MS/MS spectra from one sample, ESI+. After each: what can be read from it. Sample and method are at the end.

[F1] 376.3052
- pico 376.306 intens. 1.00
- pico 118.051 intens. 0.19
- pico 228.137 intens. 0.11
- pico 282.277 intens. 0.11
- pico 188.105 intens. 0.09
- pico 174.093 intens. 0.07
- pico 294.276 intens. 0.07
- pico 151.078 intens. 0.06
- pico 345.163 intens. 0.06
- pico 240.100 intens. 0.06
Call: Tentative composition C20H42NO5+. RT 6.6 min.

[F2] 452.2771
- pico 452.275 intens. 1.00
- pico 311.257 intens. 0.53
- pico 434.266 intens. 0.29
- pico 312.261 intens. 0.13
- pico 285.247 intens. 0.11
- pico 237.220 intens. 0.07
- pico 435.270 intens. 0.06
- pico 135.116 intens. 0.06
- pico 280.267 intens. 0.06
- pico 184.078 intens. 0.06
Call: Tentative composition C21H43NO7P+. Estimated probability 0.89. RT 6.6 min.
Peak formulas, by exact mass: 452.275 C21H43NO7P+ precursor | 434.266 C21H41NO6P+ (loss of H2O) | 311.257 C19H35O3+ | 237.220 C16H29O+ | 135.116 C10H15+

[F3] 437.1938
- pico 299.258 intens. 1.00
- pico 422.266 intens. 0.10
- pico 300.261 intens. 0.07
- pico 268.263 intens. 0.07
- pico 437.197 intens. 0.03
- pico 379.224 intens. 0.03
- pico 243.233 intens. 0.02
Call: Tentative composition C24H30NaO6+. Another ion of the same compound would help confirm this. Much of the strong signal is not assigned to this ion. RT 6.6 min.

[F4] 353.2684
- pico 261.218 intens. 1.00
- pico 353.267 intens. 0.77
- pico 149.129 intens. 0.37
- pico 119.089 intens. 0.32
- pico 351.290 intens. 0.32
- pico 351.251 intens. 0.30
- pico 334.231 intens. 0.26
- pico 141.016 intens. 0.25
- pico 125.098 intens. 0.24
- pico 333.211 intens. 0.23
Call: Ion formula C21H37O4+; adduct and structure open. This scan alone may not settle the call. Much of the strong signal is not assigned to this ion. RT 6.6 min.

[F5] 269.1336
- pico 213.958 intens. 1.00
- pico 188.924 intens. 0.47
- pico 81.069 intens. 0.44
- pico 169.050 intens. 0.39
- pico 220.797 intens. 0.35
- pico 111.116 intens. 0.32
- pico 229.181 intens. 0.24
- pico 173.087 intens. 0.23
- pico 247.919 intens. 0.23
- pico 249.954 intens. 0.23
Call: Low-mass fragments fit 81.069 C6H9+. RT 6.6 min.

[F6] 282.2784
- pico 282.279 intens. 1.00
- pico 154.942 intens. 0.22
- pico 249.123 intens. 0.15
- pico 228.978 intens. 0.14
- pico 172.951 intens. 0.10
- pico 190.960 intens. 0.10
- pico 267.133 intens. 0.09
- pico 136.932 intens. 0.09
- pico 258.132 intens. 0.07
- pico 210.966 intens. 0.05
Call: Tentative composition C18H36NO+. This scan alone may not settle the call. RT 6.7 min.

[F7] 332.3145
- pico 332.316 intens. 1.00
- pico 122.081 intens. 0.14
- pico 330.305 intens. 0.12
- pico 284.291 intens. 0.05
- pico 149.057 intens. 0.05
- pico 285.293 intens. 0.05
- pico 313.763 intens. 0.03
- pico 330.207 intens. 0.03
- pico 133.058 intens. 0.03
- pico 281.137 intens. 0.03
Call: Tentative composition C19H42NO3+. This scan alone may not settle the call. RT 6.7 min.

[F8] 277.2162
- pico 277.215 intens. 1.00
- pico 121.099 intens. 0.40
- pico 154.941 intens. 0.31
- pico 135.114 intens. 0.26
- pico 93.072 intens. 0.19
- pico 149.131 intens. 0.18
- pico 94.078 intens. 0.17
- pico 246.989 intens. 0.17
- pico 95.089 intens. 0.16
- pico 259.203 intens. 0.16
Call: Ion formula C18H29O2+; adduct and structure open. This scan alone may not settle the call. Much of the strong signal is not assigned to this ion. RT 6.7 min.

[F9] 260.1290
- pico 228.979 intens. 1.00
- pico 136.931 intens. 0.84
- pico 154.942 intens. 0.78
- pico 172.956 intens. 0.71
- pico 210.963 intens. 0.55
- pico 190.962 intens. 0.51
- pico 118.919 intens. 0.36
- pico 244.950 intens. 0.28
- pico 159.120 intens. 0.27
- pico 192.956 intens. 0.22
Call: Reads as inorganic or metal-containing ion. This scan alone may not settle the call. Estimated probability 0.78. RT 6.8 min.

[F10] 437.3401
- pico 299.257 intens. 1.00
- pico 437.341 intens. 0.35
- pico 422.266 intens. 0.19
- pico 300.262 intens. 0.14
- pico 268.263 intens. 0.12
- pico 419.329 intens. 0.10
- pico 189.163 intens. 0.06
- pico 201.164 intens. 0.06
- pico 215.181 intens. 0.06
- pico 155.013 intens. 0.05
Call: Tentative composition C30H45O2+. This scan alone may not settle the call. Much of the strong signal is not assigned to this ion. RT 6.8 min.

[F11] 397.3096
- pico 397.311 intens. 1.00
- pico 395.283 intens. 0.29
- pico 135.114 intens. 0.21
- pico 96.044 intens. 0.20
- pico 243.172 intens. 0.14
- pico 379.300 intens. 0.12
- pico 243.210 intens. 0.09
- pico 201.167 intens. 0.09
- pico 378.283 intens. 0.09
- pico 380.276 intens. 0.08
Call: Ion formula C27H41O2+; adduct and structure open. This scan alone may not settle the call. RT 6.8 min.

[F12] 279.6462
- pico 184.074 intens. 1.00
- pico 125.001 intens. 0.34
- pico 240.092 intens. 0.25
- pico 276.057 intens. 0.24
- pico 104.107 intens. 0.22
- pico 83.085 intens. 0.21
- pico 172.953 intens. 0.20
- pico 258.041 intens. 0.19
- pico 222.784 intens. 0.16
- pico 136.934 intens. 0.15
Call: No confident match or formula. RT 6.8 min.

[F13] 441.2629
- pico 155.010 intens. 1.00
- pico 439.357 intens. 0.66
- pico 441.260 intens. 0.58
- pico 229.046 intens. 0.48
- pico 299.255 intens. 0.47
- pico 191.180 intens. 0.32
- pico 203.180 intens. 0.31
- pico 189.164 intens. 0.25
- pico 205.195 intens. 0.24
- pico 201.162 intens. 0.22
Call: Tentative composition C20H42O8P+. This scan alone may not settle the call. RT 6.9 min.

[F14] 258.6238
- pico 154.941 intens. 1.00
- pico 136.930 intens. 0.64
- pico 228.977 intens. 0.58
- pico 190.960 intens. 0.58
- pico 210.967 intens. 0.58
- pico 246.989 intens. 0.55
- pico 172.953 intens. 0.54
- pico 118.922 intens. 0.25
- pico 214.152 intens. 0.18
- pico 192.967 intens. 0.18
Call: Reads as inorganic or metal-containing ion. Estimated probability 0.65. RT 6.9 min.

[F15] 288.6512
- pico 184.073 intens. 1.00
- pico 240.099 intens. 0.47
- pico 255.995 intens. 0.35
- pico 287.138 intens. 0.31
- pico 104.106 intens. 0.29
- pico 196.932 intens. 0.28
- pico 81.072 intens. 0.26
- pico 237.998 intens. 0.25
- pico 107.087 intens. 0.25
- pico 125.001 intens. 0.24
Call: Unknown. RT 7.0 min.

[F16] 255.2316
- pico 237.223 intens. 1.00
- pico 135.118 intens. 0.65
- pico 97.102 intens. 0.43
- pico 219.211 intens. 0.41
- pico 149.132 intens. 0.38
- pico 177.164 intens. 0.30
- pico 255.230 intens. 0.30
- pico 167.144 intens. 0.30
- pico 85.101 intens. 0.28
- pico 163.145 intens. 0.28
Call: Ion formula C16H31O2+; adduct and structure open. RT 7.0 min.

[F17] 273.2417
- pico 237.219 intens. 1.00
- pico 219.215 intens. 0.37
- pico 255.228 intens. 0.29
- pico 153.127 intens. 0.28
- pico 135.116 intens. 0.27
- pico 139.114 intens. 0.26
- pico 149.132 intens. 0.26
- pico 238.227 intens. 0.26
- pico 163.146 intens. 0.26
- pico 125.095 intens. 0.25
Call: Ion formula C16H33O3+; adduct and structure open. RT 7.0 min.

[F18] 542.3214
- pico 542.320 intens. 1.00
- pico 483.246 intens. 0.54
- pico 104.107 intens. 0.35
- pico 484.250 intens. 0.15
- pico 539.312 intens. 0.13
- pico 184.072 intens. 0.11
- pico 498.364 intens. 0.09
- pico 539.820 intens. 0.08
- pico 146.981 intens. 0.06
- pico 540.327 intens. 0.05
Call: Tentatively the lipid LPC 18:2 (C26H50NO7P, [M+Na]+). Estimated probability 0.58. RT 7.0 min.
Peak formulas, by exact mass: 542.320 C26H50NNaO7P+ precursor | 483.246 C23H41NaO7P+ (loss of C3H9N) | 146.981 C2H5NaO4P+ | 104.107 C5H14NO+

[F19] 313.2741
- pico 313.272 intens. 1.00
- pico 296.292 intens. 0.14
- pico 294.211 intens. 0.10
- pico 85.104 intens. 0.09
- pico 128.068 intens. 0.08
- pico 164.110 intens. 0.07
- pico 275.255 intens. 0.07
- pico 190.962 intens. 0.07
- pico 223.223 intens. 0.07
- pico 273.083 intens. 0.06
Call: Tentative composition C19H37O3+. This scan alone may not settle the call. RT 7.0 min.

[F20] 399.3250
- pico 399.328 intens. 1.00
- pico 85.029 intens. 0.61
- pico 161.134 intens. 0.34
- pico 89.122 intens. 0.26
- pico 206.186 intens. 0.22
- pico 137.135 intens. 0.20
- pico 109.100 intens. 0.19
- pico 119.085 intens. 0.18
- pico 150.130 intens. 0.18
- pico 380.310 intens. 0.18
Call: Low-mass fragments fit 119.085 C9H11+, 85.029 C4H5O2+. RT 7.0 min.

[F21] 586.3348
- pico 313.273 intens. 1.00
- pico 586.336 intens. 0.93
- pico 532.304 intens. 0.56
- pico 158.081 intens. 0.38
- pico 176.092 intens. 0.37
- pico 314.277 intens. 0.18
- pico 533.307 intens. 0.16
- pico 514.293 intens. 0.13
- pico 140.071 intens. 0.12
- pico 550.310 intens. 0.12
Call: C26H53NO11P+; most likely C26H52NO11P as [M+H]+. No structure assigned. Class: Glycerophospholipids. Estimated probability 0.79. RT 7.1 min.
Peak formulas, by exact mass: 586.336 C26H53NO11P+ precursor | 532.304 C26H47NO8P+ (loss of 3 H2O) | 514.293 C26H45NO7P+ (loss of H8O4) | 313.273 C19H37O3+ | 176.092 C7H14NO4+ | 158.081 C7H12NO3+ | 140.071 C7H10NO2+

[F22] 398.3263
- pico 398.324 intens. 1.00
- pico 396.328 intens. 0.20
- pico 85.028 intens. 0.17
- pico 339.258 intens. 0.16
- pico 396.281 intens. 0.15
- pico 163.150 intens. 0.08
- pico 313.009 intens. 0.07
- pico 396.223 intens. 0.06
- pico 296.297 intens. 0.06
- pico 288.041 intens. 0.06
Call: Tentative composition C23H44NO4+. This scan alone may not settle the call. RT 7.1 min.

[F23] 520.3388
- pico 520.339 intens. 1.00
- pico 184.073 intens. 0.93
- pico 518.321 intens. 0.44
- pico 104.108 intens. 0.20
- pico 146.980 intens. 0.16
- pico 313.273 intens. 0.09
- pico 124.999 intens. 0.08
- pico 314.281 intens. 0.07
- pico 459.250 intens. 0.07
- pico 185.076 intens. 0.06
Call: C26H51NO7P+; most likely C26H50NO7P as [M+H]+. No structure assigned. Estimated probability 0.96. RT 7.1 min.
Peak formulas, by exact mass: 520.339 C26H51NO7P+ precursor | 313.273 C19H37O3+ | 184.073 C5H15NO4P+ | 124.999 C2H6O4P+ | 104.108 C5H14NO+

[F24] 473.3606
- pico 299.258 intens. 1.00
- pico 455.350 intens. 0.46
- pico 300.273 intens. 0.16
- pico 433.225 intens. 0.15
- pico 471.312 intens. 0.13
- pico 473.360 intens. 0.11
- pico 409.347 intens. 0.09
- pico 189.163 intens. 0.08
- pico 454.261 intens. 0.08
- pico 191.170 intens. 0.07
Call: Tentative composition C30H49O4+. Estimated probability 0.87. RT 7.1 min.
Structure candidates for C30H48O4 [M+H]+, most likely first: Echinocystic acid, CC1(C)CCC2(C(=O)O)C(O)CC3(C)C(=CCC4C5(C)CCC(O)C(C)(C)C5CCC43C)C2C1 (0.10) | Triptotriterpenic acid A, CC1(C(=O)O)CC(O)C2(C)CCC3(C)C(=CCC4C5(C)CCC(O)C(C)(C)C5CCC43C)C2C1 (0.07) | Pomolic acid, CC1CCC2(C(=O)O)CCC3(C)C(=CCC4C5(C)CCC(O)C(C)(C)C5CCC43C)C2C1(C)O (0.03) | none of these (0.80)
Peak formulas, by exact mass: 473.360 C30H49O4+ precursor | 455.350 C30H47O3+ (loss of H2O) | 409.347 C29H45O+ (loss of CH2O2 + H2O) | 299.258 C18H35O3+ | 189.163 C14H21+

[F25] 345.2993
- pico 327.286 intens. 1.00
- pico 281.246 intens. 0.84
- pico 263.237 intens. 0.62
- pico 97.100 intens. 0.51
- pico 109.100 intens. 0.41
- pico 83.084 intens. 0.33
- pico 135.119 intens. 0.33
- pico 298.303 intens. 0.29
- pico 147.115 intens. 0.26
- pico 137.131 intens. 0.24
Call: Ion formula C20H41O4+; adduct and structure open. Much of the strong signal is not assigned to this ion. RT 7.1 min.

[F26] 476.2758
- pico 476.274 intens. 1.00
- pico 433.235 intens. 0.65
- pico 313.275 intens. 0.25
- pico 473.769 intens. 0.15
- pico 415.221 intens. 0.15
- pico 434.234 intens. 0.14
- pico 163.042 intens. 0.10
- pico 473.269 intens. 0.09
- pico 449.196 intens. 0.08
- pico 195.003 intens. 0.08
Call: Ion formula C21H44NNaO7P+; adduct and structure open. RT 7.2 min.

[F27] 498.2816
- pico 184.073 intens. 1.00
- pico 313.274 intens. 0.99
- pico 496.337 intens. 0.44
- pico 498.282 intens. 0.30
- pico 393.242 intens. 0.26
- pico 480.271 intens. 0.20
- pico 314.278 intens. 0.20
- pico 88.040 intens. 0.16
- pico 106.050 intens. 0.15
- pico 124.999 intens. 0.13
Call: Tentatively the lipid LPS 16:0 (C22H44NO9P, [M+H]+). This scan alone may not settle the call. Estimated probability 0.60. RT 7.2 min.
Peak formulas, by exact mass: 498.282 C22H45NO9P+ precursor | 480.271 C22H43NO8P+ (loss of H2O) | 313.274 C19H37O3+ | 184.073 C5H15NO4P+ | 124.999 C2H6O4P+ | 106.050 C3H8NO3+ | 88.040 C3H6NO2+

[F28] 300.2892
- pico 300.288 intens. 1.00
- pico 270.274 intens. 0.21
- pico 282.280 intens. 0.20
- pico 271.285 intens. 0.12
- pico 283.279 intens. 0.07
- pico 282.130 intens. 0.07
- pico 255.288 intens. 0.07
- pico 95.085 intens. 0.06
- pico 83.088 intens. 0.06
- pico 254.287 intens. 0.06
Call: Ion formula C18H38NO2+; adduct and structure open. RT 7.2 min.

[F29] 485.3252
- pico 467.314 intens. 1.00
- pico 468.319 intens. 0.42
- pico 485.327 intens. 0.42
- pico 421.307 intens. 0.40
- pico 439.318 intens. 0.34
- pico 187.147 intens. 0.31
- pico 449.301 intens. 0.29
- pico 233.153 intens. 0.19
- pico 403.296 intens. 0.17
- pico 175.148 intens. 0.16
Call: Ion formula C30H45O5+; adduct and structure open. This scan alone may not settle the call. RT 7.2 min.

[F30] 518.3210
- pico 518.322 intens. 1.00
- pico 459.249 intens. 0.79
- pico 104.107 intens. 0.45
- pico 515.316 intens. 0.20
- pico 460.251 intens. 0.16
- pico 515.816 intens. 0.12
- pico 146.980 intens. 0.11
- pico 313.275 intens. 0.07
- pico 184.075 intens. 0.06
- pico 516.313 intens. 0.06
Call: Likely the lipid LPC 16:0 (C24H50NO7P, [M+Na]+). Estimated probability 0.89. RT 7.2 min.
Peak formulas, by exact mass: 518.322 C24H50NNaO7P+ precursor | 459.249 C21H41NaO7P+ (loss of C3H9N) | 184.075 C12H10NO+ | 104.107 C5H14NO+

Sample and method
Sample origin: Mus musculus
Acquired on: maXis
Run details: treatment: poly I:C, Streptococcus; material: feces
Project: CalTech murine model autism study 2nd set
